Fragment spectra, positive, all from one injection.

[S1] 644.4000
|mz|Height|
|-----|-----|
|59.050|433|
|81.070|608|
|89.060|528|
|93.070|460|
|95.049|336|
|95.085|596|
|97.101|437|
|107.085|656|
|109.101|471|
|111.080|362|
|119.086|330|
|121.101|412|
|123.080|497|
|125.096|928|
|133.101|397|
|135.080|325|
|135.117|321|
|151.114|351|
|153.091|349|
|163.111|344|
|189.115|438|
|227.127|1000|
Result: Formula candidates: C33H58NO11+ (96% of fragment height). Fragments with one fitting formula: 135.117 C10H15+, 133.101 C10H13+, 119.086 C9H11+, 109.101 C8H13+, 107.085 C8H11+, 97.101 C7H13+, 95.085 C7H11+, 93.070 C7H9+, 89.060 C4H9O2+, 81.070 C6H9+, 59.050 C3H7O+. Elutes at 5.1 min.

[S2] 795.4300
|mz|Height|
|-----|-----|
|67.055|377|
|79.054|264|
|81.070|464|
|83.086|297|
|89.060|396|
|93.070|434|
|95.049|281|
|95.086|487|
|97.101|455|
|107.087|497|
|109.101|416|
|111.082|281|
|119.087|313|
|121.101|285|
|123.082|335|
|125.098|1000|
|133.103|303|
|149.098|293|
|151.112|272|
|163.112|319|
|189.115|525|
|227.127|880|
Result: Fragments with one fitting formula: 111.082 C7H11O+, 109.101 C8H13+, 107.087 C8H11+, 97.101 C7H13+, 95.086 C7H11+, 93.070 C7H9+, 89.060 C4H9O2+, 83.086 C6H11+, 81.070 C6H9+, 79.054 C6H7+, 67.055 C5H7+. Elutes at 5.1 min.

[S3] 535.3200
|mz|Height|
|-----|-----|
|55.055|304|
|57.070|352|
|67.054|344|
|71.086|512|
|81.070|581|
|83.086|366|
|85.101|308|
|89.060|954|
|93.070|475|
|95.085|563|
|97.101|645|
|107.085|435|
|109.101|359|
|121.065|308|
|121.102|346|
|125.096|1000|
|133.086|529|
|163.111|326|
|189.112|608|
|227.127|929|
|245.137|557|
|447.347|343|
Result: Ion formula probably C28H48NaO8+. This ion alone may not settle the call. (p = 0.59). Elutes at 5.3 min.
Peaks: m/z 55.055 C4H7+ | m/z 57.070 C4H9+ | m/z 67.054 C5H7+ | m/z 71.086 C5H11+ | m/z 81.070 C6H9+ | m/z 83.086 C6H11+ | m/z 85.101 C6H13+ | m/z 93.070 C7H9+ | m/z 95.085 C7H11+ | m/z 97.101 C7H13+ | m/z 107.085 C8H11+ | m/z 109.101 C8H13+ | m/z 121.065 C8H9O+ | m/z 163.111 C11H15O+ | m/z 189.112 C9H17O4+

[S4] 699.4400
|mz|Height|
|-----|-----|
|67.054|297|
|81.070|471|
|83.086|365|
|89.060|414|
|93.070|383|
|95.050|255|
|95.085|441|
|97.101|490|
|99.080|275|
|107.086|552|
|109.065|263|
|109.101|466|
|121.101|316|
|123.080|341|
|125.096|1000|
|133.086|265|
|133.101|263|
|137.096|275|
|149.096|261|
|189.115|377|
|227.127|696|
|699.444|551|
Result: Fragments with one fitting formula: 133.101 C10H13+, 109.101 C8H13+, 107.086 C8H11+, 97.101 C7H13+, 95.085 C7H11+, 95.050 C6H7O+, 93.070 C7H9+, 89.060 C4H9O2+, 83.086 C6H11+, 81.070 C6H9+, 67.054 C5H7+. Elutes at 5.2 min.

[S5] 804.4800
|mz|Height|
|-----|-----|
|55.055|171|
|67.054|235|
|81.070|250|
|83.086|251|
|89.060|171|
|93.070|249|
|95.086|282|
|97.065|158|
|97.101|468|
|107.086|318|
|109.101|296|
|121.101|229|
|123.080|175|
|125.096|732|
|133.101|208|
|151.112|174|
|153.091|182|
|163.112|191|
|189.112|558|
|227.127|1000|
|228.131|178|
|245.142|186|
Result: Fragments with one fitting formula: 133.101 C10H13+, 109.101 C8H13+, 107.086 C8H11+, 97.101 C7H13+, 95.086 C7H11+, 93.070 C7H9+, 89.060 C4H9O2+, 83.086 C6H11+, 81.070 C6H9+, 67.054 C5H7+, 55.055 C4H7+. Elutes at 5.2 min.

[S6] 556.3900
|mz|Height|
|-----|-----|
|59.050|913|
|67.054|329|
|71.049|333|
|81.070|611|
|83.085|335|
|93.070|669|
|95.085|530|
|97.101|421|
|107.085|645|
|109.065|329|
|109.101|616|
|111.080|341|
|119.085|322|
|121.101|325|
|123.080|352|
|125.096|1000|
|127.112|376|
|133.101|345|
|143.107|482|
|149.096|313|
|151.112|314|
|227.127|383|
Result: Fragments with one fitting formula: 133.101 C10H13+, 119.085 C9H11+, 109.101 C8H13+, 107.085 C8H11+, 97.101 C7H13+, 95.085 C7H11+, 93.070 C7H9+, 83.085 C6H11+, 81.070 C6H9+, 67.054 C5H7+, 59.050 C3H7O+. Elutes at 5.1 min.

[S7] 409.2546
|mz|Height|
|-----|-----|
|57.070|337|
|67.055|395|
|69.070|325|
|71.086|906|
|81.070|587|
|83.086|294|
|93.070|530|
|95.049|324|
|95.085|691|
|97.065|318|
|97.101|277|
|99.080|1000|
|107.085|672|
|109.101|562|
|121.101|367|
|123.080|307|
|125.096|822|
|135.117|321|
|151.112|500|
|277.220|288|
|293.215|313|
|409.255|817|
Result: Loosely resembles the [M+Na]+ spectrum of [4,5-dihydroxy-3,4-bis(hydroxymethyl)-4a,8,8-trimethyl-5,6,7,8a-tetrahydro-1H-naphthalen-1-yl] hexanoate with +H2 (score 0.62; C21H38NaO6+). Fragments with one fitting formula: 135.117 C10H15+, 109.101 C8H13+, 107.085 C8H11+, 97.101 C7H13+, 95.085 C7H11+, 93.070 C7H9+, 83.086 C6H11+, 81.070 C6H9+, 71.086 C5H11+, 69.070 C5H9+, 67.055 C5H7+, 57.070 C4H9+. Elutes at 5.2 min.

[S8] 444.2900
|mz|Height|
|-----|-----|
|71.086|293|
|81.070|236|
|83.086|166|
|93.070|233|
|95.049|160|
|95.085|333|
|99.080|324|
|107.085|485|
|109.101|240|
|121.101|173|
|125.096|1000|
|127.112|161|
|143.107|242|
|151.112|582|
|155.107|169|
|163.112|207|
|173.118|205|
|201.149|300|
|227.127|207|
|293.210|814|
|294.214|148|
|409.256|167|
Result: Fragments with one fitting formula: 109.101 C8H13+, 107.085 C8H11+, 95.085 C7H11+, 93.070 C7H9+, 83.086 C6H11+, 81.070 C6H9+, 71.086 C5H11+. Elutes at 5.2 min.

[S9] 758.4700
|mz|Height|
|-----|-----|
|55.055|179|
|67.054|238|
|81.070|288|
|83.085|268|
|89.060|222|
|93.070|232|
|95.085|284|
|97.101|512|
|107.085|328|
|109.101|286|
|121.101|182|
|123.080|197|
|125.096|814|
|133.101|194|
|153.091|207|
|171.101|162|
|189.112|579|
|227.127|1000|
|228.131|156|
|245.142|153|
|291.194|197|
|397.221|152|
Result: Formula candidates: C39H68NO13+ (96% of fragment height). Fragments with one fitting formula: 133.101 C10H13+, 109.101 C8H13+, 107.085 C8H11+, 97.101 C7H13+, 95.085 C7H11+, 93.070 C7H9+, 89.060 C4H9O2+, 83.085 C6H11+, 81.070 C6H9+, 67.054 C5H7+, 55.055 C4H7+. Elutes at 5.3 min.

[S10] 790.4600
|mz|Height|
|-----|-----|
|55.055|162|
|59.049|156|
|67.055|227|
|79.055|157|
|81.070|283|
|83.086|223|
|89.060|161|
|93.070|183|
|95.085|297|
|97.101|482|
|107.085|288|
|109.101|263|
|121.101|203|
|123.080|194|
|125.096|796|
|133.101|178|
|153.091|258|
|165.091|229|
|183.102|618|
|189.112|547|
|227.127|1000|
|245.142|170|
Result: Fragments with one fitting formula: 133.101 C10H13+, 109.101 C8H13+, 107.085 C8H11+, 97.101 C7H13+, 95.085 C7H11+, 93.070 C7H9+, 89.060 C4H9O2+, 83.086 C6H11+, 81.070 C6H9+, 79.055 C6H7+, 67.055 C5H7+, 59.049 C3H7O+, 55.055 C4H7+. Elutes at 5.2 min.

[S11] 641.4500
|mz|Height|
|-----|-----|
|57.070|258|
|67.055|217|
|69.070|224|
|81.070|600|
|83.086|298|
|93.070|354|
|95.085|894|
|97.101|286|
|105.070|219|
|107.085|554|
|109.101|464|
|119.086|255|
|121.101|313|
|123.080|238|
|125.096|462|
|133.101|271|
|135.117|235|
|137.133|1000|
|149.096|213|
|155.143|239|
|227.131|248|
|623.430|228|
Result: Formula candidates: C32H65O12+ (92% of fragment height). Fragments with one fitting formula: 137.133 C10H17+, 135.117 C10H15+, 133.101 C10H13+, 119.086 C9H11+, 109.101 C8H13+, 107.085 C8H11+, 105.070 C8H9+, 97.101 C7H13+, 95.085 C7H11+, 93.070 C7H9+, 83.086 C6H11+, 81.070 C6H9+, 69.070 C5H9+, 67.055 C5H7+, 57.070 C4H9+. Elutes at 5.2 min.

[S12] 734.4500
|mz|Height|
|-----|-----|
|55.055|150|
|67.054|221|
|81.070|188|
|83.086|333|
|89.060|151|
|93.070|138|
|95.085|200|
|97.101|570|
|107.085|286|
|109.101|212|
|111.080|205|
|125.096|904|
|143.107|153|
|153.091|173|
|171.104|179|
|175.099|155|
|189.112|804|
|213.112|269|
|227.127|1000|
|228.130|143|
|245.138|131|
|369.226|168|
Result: Formula candidates: C40H64NO11+ (96% of fragment height). Fragments with one fitting formula: 109.101 C8H13+, 107.085 C8H11+, 97.101 C7H13+, 95.085 C7H11+, 93.070 C7H9+, 89.060 C4H9O2+, 83.086 C6H11+, 81.070 C6H9+, 67.054 C5H7+, 55.055 C4H7+. Elutes at 5.1 min.

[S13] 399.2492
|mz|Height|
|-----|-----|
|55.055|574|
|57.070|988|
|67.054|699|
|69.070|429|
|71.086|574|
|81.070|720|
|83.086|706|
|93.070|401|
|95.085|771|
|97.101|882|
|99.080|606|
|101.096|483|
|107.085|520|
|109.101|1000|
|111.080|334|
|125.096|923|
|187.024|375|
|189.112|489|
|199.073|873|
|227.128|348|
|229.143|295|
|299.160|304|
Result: Tentatively Tri(butoxyethyl)phosphate, CCCCOCCOP(=O)(OCCOCCCC)OCCOCCCC (C18H39O7P, [M+H]+). This scan alone may not settle the call. (p = 0.60). Elutes at 5.3 min.
Peaks: m/z 55.055 C4H7+ | m/z 57.070 C4H9+ | m/z 67.054 C5H7+ | m/z 69.070 C5H9+ | m/z 71.086 C5H11+ | m/z 81.070 C6H9+ | m/z 83.086 C6H11+ | m/z 93.070 C7H9+ | m/z 95.085 C7H11+ | m/z 97.101 C7H13+ | m/z 99.080 C6H11O+ | m/z 101.096 C6H13O+ | m/z 107.085 C8H11+ | m/z 109.101 C8H13+ | m/z 111.080 C7H11O+ | m/z 189.112 C9H17O4+ | m/z 199.073 C6H16O5P+ | m/z 299.160 C12H28O6P+
Structure candidates for C18H39O7P [M+H]+, most likely first: 0.60 Tri(butoxyethyl)phosphate, CCCCOCCOP(=O)(OCCOCCCC)OCCOCCCC | 0.04 tris[2-(2-methylpropoxy)ethyl] phosphate, CC(C)COCCOP(=O)(OCCOCC(C)C)OCCOCC(C)C | 0.03 tris(2-butan-2-yloxyethyl) phosphate, CCC(C)OCCOP(=O)(OCCOC(C)CC)OCCOC(C)CC | 0.33 something else

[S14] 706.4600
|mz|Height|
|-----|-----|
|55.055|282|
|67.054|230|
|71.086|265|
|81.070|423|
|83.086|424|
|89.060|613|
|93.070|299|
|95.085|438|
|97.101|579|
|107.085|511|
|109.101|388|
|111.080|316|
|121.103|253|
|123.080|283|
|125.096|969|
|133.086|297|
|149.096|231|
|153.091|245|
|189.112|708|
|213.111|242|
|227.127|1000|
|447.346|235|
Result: Fragments with one fitting formula: 109.101 C8H13+, 107.085 C8H11+, 97.101 C7H13+, 95.085 C7H11+, 93.070 C7H9+, 89.060 C4H9O2+, 83.086 C6H11+, 81.070 C6H9+, 71.086 C5H11+, 67.054 C5H7+, 55.055 C4H7+. Elutes at 5.1 min.

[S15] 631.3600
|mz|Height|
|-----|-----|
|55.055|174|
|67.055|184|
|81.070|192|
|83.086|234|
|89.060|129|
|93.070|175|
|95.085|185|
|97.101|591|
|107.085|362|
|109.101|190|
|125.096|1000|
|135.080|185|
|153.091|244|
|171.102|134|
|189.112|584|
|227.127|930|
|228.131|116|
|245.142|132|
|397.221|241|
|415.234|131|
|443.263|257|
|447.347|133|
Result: Fragments with one fitting formula: 109.101 C8H13+, 107.085 C8H11+, 97.101 C7H13+, 95.085 C7H11+, 93.070 C7H9+, 89.060 C4H9O2+, 83.086 C6H11+, 81.070 C6H9+, 67.055 C5H7+, 55.055 C4H7+. Elutes at 5.2 min.

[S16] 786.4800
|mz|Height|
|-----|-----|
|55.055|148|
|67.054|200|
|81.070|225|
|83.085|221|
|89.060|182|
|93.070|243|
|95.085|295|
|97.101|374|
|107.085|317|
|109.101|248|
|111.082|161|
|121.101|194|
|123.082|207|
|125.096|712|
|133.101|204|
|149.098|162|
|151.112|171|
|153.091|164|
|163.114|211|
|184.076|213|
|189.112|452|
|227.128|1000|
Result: Fragments with one fitting formula: 133.101 C10H13+, 111.082 C7H11O+, 109.101 C8H13+, 107.085 C8H11+, 97.101 C7H13+, 95.085 C7H11+, 93.070 C7H9+, 89.060 C4H9O2+, 83.085 C6H11+, 81.070 C6H9+, 67.054 C5H7+, 55.055 C4H7+. Elutes at 5.2 min.

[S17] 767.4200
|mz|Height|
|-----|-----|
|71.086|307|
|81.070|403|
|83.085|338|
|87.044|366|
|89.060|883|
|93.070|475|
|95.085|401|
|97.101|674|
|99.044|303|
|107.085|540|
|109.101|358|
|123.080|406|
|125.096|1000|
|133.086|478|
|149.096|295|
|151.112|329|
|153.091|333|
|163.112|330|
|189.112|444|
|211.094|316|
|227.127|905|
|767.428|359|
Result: C38H64NaO14+; most likely C38H64O14 as [M+Na]+. No structure assigned. This ion alone may not settle the call. (p = 0.82). Elutes at 5.2 min.
Peaks: m/z 71.086 C5H11+ | m/z 81.070 C6H9+ | m/z 83.085 C6H11+ | m/z 87.044 C4H7O2+ | m/z 89.060 C4H9O2+ | m/z 93.070 C7H9+ | m/z 95.085 C7H11+ | m/z 97.101 C7H13+ | m/z 99.044 C5H7O2+ | m/z 107.085 C8H11+ | m/z 109.101 C8H13+ | m/z 133.086 C6H13O3+ | m/z 151.112 C10H15O+ | m/z 153.091 C9H13O2+ | m/z 163.112 C11H15O+ | m/z 189.112 C9H17O4+ | m/z 211.094 C9H16NaO4+

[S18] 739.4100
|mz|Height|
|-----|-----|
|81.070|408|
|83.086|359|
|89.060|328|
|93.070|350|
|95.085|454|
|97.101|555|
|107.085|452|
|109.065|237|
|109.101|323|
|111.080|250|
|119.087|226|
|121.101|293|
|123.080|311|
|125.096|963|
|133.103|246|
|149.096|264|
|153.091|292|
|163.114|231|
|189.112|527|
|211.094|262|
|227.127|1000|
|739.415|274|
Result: Fragments with one fitting formula: 109.101 C8H13+, 107.085 C8H11+, 97.101 C7H13+, 95.085 C7H11+, 93.070 C7H9+, 89.060 C4H9O2+, 83.086 C6H11+, 81.070 C6H9+. Elutes at 5.1 min.

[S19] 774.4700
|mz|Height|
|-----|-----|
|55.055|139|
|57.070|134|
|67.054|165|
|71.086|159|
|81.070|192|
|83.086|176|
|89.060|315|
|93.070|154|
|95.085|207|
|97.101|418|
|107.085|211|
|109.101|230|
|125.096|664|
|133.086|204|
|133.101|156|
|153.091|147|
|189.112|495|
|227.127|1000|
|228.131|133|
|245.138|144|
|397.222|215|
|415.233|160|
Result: Fragments with one fitting formula: 133.101 C10H13+, 109.101 C8H13+, 107.085 C8H11+, 97.101 C7H13+, 95.085 C7H11+, 93.070 C7H9+, 89.060 C4H9O2+, 83.086 C6H11+, 81.070 C6H9+, 71.086 C5H11+, 67.054 C5H7+, 57.070 C4H9+, 55.055 C4H7+. Elutes at 5.3 min.

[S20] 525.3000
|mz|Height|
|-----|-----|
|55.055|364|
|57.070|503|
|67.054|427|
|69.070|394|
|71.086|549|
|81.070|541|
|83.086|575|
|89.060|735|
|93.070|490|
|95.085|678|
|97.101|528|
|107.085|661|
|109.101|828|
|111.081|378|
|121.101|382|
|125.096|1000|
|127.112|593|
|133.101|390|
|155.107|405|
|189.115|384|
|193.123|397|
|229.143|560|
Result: Fragments with one fitting formula: 133.101 C10H13+, 109.101 C8H13+, 107.085 C8H11+, 97.101 C7H13+, 95.085 C7H11+, 93.070 C7H9+, 89.060 C4H9O2+, 83.086 C6H11+, 81.070 C6H9+, 71.086 C5H11+, 69.070 C5H9+, 67.054 C5H7+, 57.070 C4H9+, 55.055 C4H7+. Elutes at 5.2 min.

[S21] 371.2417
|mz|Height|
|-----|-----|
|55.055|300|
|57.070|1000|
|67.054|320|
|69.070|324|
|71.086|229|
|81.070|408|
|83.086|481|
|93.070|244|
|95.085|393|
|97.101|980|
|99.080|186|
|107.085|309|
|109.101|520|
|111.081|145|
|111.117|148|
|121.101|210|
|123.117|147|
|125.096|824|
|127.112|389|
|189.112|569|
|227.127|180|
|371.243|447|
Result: Ion formula probably C20H35O6+. (p = 0.88). Elutes at 5.3 min.
Peaks: m/z 55.055 C4H7+ | m/z 57.070 C4H9+ | m/z 67.054 C5H7+ | m/z 69.070 C5H9+ | m/z 71.086 C5H11+ | m/z 81.070 C6H9+ | m/z 83.086 C6H11+ | m/z 93.070 C7H9+ | m/z 95.085 C7H11+ | m/z 97.101 C7H13+ | m/z 99.080 C6H11O+ | m/z 107.085 C8H11+ | m/z 109.101 C8H13+ | m/z 111.081 C7H11O+ | m/z 111.117 C8H15+ | m/z 123.117 C9H15+ | m/z 127.112 C8H15O+ | m/z 189.112 C9H17O4+ | m/z 227.127 C12H19O4+ | m/z 371.243 C20H35O6+ precursor

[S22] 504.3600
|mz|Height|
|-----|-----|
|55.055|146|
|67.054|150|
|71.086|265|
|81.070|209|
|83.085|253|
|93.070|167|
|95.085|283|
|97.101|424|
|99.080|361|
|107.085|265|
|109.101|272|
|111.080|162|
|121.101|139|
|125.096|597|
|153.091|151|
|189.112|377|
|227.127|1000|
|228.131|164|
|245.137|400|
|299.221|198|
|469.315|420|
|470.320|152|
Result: Fragments with one fitting formula: 109.101 C8H13+, 107.085 C8H11+, 97.101 C7H13+, 95.085 C7H11+, 93.070 C7H9+, 83.085 C6H11+, 81.070 C6H9+, 71.086 C5H11+, 67.054 C5H7+, 55.055 C4H7+. Elutes at 5.1 min.

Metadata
Species: Homo sapiens
Instrument: Q Exactive
Preparation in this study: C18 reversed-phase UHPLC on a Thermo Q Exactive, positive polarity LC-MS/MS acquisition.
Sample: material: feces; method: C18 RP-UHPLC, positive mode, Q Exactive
Project: ONR HumanStudy
Tags: Sleep
